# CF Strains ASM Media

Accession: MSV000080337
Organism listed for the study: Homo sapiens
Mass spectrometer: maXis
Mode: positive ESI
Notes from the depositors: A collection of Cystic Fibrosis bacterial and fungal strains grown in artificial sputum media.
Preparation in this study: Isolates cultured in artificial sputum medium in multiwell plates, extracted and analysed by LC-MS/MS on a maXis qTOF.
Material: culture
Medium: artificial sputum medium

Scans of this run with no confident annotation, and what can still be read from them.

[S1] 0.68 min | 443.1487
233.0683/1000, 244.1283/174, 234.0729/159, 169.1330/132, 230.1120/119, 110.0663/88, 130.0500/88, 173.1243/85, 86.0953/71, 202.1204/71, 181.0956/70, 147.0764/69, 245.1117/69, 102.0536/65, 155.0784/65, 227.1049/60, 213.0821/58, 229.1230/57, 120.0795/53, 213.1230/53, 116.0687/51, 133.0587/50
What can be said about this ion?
Small ions: 130.0500 C5H8NO3+, 102.0536 C4H8NO2+, 86.0953 C5H12N+. Ranked ion formulas (unconfirmed): C19H27N2O8S+ (score 0.09, explains 91%). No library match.

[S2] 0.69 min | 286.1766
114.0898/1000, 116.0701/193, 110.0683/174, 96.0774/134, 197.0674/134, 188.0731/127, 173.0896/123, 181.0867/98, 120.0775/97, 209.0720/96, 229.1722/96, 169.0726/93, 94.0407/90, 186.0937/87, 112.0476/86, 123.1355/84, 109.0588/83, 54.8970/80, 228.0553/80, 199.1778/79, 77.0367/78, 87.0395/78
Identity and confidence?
Ion formula probably C13H24N3O4+. The call may need more than this one scan.

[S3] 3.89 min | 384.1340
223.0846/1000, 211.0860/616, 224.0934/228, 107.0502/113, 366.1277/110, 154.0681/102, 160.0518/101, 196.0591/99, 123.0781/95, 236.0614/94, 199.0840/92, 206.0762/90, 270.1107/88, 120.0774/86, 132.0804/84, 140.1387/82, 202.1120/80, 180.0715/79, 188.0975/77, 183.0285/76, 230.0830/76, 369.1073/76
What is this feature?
Small ions: 107.0502 C7H7O+. No formula scored well. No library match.

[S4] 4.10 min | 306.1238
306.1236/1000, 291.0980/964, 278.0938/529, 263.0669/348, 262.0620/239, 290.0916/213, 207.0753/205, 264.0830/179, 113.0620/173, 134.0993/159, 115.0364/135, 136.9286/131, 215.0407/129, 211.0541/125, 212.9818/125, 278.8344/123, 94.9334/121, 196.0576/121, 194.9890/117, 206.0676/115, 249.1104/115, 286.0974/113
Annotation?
Ion formula probably C18H16N3O2+.

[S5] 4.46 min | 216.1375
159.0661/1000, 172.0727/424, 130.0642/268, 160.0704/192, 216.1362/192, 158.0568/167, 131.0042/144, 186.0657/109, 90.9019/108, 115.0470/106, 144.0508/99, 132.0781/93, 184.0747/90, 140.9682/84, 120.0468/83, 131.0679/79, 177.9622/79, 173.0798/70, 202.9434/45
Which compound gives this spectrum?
Composition C14H18NO+; not identified further. A better scan would help confirm this. Much of the strong signal is not assigned to this ion.

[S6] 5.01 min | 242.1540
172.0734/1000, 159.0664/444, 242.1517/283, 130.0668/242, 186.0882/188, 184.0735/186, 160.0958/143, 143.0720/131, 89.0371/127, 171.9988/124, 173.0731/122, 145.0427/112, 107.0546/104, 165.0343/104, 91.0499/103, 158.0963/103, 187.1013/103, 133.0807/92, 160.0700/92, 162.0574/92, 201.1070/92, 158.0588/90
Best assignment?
Composition C16H20NO+; not identified further. Much of the strong signal is not assigned to this ion.

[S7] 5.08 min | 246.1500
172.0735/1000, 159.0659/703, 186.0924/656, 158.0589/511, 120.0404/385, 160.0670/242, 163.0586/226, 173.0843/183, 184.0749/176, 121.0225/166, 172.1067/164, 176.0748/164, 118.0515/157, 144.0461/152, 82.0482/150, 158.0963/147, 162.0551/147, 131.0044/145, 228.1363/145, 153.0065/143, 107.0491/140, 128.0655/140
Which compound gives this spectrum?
Likely formula C15H19NO2 ([M+H]+, ion C15H20NO2+). Much of the strong signal is not assigned to this ion.

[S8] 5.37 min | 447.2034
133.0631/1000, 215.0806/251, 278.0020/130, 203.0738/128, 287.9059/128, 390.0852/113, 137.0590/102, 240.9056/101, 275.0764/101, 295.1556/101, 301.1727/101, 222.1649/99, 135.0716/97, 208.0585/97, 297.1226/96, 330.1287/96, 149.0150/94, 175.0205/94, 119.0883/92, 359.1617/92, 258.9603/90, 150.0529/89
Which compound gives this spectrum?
Ion formula probably C24H31O8+. A better scan would help confirm this. Much of the strong signal is not assigned to this ion.

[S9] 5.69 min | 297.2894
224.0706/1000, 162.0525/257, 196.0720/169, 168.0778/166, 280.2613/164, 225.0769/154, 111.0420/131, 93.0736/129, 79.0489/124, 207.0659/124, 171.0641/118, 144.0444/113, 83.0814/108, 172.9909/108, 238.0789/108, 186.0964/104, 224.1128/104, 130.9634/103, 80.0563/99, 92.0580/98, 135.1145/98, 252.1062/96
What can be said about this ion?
Losses from the precursor: NH3 to 280.2613. No formula scored well. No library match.

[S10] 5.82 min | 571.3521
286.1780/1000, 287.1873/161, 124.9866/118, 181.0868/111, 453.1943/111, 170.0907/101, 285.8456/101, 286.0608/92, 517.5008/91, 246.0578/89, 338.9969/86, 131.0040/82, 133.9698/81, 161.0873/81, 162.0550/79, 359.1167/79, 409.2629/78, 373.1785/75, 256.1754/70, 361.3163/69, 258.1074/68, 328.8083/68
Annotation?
Ion formula probably C36H47N2O4+. This ion alone may not settle the call.
Fragment ions: 162.0550 C9H8NO2+; 181.0868 C10H13O3+; 286.1780 C18H24NO2+; 373.1785 C25H25O3+; 409.2629 C29H33N2+

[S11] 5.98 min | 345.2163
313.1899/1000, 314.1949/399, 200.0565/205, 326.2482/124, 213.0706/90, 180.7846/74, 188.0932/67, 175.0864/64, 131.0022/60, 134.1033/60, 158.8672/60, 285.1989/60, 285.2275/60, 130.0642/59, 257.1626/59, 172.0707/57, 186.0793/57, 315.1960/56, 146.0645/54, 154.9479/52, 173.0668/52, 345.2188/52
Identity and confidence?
Losses from the precursor: CH4O to 313.1899. No formula scored well. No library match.

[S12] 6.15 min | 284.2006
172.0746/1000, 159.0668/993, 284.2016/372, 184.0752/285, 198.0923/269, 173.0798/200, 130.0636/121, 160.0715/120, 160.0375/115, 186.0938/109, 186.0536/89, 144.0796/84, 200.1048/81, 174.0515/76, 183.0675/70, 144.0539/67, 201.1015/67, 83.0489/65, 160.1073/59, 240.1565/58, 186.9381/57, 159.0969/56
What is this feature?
Likely formula C19H25NO ([M+H]+, ion C19H26NO+). Class: Quinolines and derivatives. A better scan would help confirm this.
Fragment ions: 83.0489 C5H7O+; 144.0796 C10H10N+; 172.0746 C11H10NO+; 184.0752 C12H10NO+; 198.0923 C13H12NO+ loss of C6H14; 284.2016 precursor
Candidates for C19H25NO [M+H]+, with the chance of each: 3-methyl-2-[(E)-non-2-enyl]-1H-quinolin-4-one, CCCCCCC=CCc1[nH]c2ccccc2c(=O)c1C 0.09; 3-methyl-2-[(E)-non-1-enyl]-1H-quinolin-4-one, CCCCCCCC=Cc1[nH]c2ccccc2c(=O)c1C 0.06; CCCCCCC1CCc2cc(=O)c3ccccc3n2C1 (in silico) 0.04; 2-methyl-3-[(E)-non-1-enyl]-1H-quinolin-4-one, CCCCCCCC=Cc1c(C)[nH]c2ccccc2c1=O 0.03; not listed 0.78

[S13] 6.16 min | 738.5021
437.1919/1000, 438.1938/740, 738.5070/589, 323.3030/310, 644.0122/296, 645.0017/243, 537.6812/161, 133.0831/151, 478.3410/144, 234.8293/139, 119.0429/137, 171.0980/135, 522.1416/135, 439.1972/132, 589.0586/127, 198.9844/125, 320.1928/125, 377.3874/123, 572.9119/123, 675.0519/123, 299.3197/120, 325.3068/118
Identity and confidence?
Ion formula probably C41H73NO8P+. A better scan would help confirm this.

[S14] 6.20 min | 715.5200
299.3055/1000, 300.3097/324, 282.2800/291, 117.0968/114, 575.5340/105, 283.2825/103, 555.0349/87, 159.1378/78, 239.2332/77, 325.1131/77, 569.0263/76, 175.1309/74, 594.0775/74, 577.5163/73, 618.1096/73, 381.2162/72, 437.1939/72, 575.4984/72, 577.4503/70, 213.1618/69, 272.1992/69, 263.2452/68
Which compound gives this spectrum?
No formula scored well. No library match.

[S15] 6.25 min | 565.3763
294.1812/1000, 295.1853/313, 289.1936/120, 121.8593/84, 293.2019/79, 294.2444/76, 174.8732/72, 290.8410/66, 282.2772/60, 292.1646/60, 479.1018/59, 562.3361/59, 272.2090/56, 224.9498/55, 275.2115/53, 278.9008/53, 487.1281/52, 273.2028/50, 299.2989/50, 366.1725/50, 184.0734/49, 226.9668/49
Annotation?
Ion formula probably C36H50N2NaO2+. This ion alone may not settle the call.
Fragment ions: 184.0734 C10H11NNaO+; 282.2772 C18H36NO+; 293.2019 C20H25N2+; 294.1812 C18H25NNaO+; 294.2444 C18H32NO2+

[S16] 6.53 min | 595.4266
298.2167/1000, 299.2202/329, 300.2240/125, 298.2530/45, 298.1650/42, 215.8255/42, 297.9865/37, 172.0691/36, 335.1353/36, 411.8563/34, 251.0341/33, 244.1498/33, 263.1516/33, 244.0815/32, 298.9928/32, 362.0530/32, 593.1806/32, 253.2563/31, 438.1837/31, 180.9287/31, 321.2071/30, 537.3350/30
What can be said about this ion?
Ion formula probably C40H55N2O2+. A better scan would help confirm this.
Fragment ions: 298.2167 C20H28NO+; 298.2530 C21H32N+

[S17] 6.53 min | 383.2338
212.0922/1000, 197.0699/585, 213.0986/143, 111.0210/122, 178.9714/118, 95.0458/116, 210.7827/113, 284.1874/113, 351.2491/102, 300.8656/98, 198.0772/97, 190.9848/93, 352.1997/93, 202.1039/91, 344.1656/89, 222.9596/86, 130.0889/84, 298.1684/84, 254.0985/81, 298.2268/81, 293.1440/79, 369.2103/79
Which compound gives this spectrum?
Likely formula C23H30N2O3 ([M+H]+, ion C23H31N2O3+). Much of the strong signal is not assigned to this ion.

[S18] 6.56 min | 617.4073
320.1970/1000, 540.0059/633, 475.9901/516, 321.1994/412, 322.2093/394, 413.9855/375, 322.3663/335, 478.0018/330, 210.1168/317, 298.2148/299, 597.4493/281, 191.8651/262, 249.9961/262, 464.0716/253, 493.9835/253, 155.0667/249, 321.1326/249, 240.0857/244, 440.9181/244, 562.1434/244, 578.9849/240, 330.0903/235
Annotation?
Ion formula probably C40H54N2NaO2+. This ion alone may not settle the call. Much of the strong signal is not assigned to this ion.

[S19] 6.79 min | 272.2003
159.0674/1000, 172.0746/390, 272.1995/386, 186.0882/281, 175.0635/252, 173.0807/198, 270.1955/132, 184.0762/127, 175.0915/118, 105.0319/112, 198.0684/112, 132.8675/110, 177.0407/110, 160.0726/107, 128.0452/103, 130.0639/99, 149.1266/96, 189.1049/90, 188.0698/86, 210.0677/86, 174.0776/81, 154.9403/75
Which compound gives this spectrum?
[M+H]+ of C18H25NO, probably 2-Nonylquinolin-4(1h)-One, CCCCCCCCCc1cc(=O)c2ccccc2[nH]1.

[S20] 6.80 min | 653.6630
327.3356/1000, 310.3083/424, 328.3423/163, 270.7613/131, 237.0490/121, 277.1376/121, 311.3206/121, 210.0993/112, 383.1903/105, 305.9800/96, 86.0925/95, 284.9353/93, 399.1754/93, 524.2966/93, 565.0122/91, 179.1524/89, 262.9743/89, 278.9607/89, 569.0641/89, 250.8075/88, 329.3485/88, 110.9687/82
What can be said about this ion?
Ion formula probably C40H85N4O2+. A better scan would help confirm this.
Fragment ions: 310.3083 C20H40NO+; 327.3356 C20H43N2O+

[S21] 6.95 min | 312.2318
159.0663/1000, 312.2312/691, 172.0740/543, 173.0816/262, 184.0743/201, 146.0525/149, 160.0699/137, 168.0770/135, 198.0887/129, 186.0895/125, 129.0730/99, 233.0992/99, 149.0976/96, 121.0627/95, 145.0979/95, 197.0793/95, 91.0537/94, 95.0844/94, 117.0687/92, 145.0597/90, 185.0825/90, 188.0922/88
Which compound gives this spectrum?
Composition C21H30NO+; not identified further. A better scan would help confirm this. Much of the strong signal is not assigned to this ion.

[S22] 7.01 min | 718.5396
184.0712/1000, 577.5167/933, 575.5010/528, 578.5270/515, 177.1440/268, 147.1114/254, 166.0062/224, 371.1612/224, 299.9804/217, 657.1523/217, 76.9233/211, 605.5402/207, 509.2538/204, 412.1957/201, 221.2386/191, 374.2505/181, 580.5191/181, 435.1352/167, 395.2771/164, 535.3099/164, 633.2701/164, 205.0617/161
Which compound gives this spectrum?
Composition C39H77NO8P+; not identified further.
